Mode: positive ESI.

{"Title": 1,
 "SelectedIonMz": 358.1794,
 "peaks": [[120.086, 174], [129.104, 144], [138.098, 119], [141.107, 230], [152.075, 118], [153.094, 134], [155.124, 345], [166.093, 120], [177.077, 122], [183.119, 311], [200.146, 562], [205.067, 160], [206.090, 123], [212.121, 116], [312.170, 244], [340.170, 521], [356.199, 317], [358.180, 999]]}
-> Neutral losses: H2O to 340.170, C6H10O4 to 212.121. Eluted at 3.3 min.

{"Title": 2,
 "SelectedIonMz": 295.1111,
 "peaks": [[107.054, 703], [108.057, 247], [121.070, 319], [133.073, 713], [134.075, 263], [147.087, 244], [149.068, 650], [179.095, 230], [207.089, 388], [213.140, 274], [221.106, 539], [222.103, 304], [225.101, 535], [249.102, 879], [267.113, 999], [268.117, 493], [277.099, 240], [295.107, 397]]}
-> Ion formula probably C17H15N2O3+. A better scan would help confirm this. Eluted at 4.7 min.

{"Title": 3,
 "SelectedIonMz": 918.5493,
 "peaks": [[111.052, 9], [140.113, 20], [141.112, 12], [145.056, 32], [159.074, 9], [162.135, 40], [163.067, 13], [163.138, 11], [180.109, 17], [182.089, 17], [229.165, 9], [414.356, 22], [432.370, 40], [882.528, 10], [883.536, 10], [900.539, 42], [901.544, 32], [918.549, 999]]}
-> Neutral losses: H2O to 900.539, 2 H2O to 882.528. Eluted at 4.7 min.

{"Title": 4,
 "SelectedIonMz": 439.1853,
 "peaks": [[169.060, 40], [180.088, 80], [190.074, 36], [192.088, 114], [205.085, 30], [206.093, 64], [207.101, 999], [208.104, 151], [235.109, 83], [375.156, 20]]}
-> Ranked ion formulas (unconfirmed): C24H27N2O6+ (score 0.23, explains 94%). Eluted at 5.0 min.

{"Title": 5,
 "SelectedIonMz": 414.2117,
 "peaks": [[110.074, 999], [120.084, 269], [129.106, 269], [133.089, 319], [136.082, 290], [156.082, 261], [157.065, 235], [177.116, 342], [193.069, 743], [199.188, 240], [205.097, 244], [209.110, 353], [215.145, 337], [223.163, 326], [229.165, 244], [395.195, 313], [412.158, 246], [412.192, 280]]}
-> Unknown. Eluted at 3.2 min.

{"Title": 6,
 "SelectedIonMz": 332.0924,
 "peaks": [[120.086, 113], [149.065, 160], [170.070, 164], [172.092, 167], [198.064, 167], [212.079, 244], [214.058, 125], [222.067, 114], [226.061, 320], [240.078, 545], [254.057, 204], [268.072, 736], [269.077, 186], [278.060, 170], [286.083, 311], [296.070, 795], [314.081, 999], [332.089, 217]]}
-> Neutral losses: H2O to 314.081, 2 H2O to 296.070, 3 H2O to 278.060. Ranked ion formulas (unconfirmed): C12H18N3O6S+ (score 0.17, explains 93%). Eluted at 4.0 min.

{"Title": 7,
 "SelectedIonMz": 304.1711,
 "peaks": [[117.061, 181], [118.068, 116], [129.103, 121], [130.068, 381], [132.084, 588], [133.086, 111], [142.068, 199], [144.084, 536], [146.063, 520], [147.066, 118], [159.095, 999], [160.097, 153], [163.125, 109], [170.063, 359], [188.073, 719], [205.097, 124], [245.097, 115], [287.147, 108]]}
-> Neutral losses: NH3 to 287.147, C3H9N to 245.097. Ranked ion formulas (unconfirmed): C13H26N3O3S+ (score 0.45, explains 87%). Eluted at 2.9 min.

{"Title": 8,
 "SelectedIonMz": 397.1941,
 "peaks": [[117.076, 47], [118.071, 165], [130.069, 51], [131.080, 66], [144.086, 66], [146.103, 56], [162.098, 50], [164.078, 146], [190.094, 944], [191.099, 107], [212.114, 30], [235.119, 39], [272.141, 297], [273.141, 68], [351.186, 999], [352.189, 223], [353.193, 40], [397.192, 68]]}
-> Neutral losses: CH2O2 to 351.186. Low-mass fragments fit 131.080 C5H11N2O2+. Eluted at 4.6 min.

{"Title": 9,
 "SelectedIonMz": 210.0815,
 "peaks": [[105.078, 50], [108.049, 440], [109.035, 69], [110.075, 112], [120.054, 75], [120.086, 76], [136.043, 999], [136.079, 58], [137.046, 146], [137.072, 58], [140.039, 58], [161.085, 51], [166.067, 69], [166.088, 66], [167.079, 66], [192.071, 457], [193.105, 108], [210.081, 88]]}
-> Neutral losses: H2O to 192.071. Ranked ion formulas (unconfirmed): C7H16NO4S+ (score 0.29, explains 60%). Eluted at 3.2 min.

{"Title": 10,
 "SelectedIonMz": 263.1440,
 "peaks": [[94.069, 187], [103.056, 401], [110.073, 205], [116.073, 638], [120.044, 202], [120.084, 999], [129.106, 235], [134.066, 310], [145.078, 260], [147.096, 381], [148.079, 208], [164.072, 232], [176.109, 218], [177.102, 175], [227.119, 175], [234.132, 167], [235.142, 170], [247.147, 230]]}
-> Not annotated. Eluted at 3.0 min.

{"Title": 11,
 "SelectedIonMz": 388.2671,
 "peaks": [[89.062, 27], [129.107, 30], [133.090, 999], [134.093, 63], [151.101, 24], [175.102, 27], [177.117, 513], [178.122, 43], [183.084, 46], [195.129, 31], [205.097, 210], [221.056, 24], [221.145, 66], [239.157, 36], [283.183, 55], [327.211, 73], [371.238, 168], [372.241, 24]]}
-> Neutral losses: NH3 to 371.238. Ranked ion formulas (unconfirmed): C19H38N3O3S+ (score 0.14, explains 86%). Eluted at 3.2 min.

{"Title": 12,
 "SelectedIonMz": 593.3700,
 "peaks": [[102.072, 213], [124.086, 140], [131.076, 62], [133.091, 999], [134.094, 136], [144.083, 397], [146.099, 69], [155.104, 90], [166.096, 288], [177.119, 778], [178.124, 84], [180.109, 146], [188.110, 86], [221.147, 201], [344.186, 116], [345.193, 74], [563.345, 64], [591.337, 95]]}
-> Unknown. Eluted at 5.2 min.

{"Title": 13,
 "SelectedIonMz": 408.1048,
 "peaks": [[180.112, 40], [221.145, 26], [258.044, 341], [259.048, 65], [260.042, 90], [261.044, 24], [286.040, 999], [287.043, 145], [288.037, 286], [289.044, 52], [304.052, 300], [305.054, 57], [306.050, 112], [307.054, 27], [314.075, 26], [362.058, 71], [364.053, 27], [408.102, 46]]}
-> Ranked ion formulas (unconfirmed): C17H18N3O9+ (score 0.22, explains 93%). Eluted at 4.9 min.

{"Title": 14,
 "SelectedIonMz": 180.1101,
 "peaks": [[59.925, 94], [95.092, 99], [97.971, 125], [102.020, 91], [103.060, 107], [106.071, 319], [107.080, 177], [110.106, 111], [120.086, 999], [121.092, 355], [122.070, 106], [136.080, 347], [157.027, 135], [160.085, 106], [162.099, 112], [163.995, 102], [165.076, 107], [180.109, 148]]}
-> Neutral losses: H2O to 162.099. Low-mass fragments fit 107.080 C3H11N2O2+. Eluted at 4.4 min.

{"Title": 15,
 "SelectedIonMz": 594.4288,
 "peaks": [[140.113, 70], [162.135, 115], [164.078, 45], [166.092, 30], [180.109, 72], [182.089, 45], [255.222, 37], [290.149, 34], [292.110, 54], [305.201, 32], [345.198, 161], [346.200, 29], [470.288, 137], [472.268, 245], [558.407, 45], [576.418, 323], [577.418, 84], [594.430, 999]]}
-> Neutral losses: H2O to 576.418, 2 H2O to 558.407. Eluted at 4.7 min.

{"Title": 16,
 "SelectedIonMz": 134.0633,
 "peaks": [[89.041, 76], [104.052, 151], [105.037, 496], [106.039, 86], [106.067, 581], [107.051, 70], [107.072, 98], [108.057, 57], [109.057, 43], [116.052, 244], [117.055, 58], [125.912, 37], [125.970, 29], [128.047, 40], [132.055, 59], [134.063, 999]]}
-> Neutral losses: HCN to 107.051, CH2O to 104.052, CH3NO to 89.041. Ranked ion formulas (unconfirmed): C5H12NOS+ (score 0.78, explains 58%). Top candidate: [M+H]+ of C5H11NOS. Under C5H12NOS+: assigned ions: 116.052 C5H10NS+, 107.051 C4H11OS+, 106.067 C4H12NS+, 105.037 C4H9OS+, 104.052 C4H10NS+, 89.041 C4H9S+. Eluted at 3.0 min.

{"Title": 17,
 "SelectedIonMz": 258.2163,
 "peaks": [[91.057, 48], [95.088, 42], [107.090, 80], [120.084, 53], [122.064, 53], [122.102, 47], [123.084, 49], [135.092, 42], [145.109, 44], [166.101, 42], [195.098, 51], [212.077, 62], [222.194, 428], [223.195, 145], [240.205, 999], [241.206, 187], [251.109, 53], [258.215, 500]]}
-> Neutral losses: H2O to 240.205, 2 H2O to 222.194. Eluted at 3.4 min.

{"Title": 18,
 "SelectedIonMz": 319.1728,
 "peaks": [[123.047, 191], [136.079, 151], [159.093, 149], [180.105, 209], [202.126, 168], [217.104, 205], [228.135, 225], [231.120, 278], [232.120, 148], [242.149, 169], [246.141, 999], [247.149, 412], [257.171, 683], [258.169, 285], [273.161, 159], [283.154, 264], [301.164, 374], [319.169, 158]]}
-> Neutral losses: H2O to 301.164, 2 H2O to 283.154. Eluted at 4.1 min.

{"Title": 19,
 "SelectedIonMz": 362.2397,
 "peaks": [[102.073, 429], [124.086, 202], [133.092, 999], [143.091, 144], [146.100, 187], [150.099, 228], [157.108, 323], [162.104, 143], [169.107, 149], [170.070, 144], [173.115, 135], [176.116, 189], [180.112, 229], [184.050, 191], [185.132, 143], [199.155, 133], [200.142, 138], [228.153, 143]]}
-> Ion formula probably C20H32N3O3+. A better scan would help confirm this. Estimated probability 0.55. Eluted at 4.5 min.
Assigned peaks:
- 200.142: C14H18N+
- 185.132: C14H17+
- 184.050: C10H6N3O+
- 180.112: C9H14N3O+
- 170.070: C10H8N3+
- 124.086: C6H10N3+

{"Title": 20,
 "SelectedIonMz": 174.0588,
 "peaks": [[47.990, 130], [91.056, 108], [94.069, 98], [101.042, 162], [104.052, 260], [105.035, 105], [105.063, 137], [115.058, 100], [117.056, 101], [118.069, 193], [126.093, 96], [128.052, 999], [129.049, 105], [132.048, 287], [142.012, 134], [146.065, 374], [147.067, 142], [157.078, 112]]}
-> Ion formula probably C7H12NO2S+. Estimated probability 0.53. Eluted at 3.1 min.
Assigned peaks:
- 146.065: C6H12NOS+ (CO lost)
- 132.048: C5H10NOS+ (C2H2O lost)
- 128.052: C6H10NS+ (CH2O2 lost)
- 126.093: C7H12NO+ (OS lost)
- 118.069: C5H12NS+ (C2O2 lost)
- 115.058: C6H11S+ (CHNO2 lost)
- 105.035: C7H5O+ (H7NOS lost)
- 104.052: C4H10NS+ (C3H2O2 lost)
- 101.042: C5H9S+ (C2H3NO2 lost)

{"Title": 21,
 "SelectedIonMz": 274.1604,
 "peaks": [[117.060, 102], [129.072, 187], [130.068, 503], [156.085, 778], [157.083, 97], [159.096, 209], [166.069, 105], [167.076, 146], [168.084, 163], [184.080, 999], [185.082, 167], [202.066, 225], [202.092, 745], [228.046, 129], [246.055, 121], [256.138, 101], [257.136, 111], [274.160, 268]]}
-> Neutral losses: NH3 to 257.136. Ranked ion formulas (unconfirmed): C12H24N3O2S+ (score 0.43, explains 78%). Eluted at 3.2 min.

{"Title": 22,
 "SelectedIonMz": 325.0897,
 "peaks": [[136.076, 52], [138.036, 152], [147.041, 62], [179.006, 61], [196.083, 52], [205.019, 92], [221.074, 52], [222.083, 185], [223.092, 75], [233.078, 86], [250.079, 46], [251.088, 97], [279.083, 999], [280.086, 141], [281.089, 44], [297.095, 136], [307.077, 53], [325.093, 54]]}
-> Neutral losses: CO to 297.095, CH2O2 to 279.083. Eluted at 4.1 min.

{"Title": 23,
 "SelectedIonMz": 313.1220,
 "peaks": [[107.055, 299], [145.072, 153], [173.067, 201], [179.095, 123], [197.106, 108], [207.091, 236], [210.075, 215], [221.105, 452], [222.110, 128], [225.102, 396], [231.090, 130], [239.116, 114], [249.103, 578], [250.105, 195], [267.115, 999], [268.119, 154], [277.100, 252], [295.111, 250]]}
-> Ion formula probably C17H17N2O4+. Another ion of the same compound would help confirm this. Estimated probability 0.55. Eluted at 4.7 min.
Assigned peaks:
- 295.111: C17H15N2O3+ (H2O lost)
- 277.100: C17H13N2O2+ (2 H2O lost)
- 267.115: C16H15N2O2+ (CH2O2 lost)
- 249.103: C16H13N2O+ (CH2O2 + H2O lost)
- 239.116: C15H15N2O+ (C2H2O3 lost)
- 231.090: C16H11N2+ (CH6O4 lost)
- 225.102: C14H13N2O+ (C3H4O3 lost)
- 210.075: C10H12NO4+
- 207.091: C14H11N2+
- 197.106: C13H13N2+

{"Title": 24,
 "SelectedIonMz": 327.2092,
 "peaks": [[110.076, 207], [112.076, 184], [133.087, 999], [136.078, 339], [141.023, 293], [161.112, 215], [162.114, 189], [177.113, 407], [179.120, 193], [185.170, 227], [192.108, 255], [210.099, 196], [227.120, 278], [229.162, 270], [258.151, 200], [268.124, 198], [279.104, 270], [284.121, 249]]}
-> Ranked ion formulas (unconfirmed): C17H31N2O2S+ (score 0.13, explains 68%). Eluted at 2.9 min.

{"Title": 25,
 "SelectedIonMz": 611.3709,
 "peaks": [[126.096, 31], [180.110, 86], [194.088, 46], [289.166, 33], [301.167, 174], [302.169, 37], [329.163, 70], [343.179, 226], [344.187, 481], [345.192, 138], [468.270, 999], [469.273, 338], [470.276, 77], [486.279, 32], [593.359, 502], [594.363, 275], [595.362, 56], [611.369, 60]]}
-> Neutral losses: H2O to 593.359. Ranked ion formulas (unconfirmed): C35H51N2O7+ (score 0.13, explains 94%). Eluted at 5.1 min.

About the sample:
Organism: Homo sapiens
Mass spectrometer: maXis
Study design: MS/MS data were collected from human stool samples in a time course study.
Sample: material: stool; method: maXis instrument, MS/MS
Study: Human Stool Study from Human Stool
MassIVE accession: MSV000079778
